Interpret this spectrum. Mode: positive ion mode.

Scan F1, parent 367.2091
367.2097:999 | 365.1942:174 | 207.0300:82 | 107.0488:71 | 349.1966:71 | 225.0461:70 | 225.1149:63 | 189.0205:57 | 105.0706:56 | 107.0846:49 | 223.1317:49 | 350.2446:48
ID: Ion formula probably C18H32NaO6+. Eluted at 263 s.

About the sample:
Source: Acinonyx jubatus
Instrument: maXis
Preparation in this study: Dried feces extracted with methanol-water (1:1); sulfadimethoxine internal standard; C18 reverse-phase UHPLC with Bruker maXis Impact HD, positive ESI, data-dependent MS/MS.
Treatment: diet change to new meat diet
Method: C18 positive ESI maXis
Health: healthy
Material: feces
Time: Pre-transition
Dataset: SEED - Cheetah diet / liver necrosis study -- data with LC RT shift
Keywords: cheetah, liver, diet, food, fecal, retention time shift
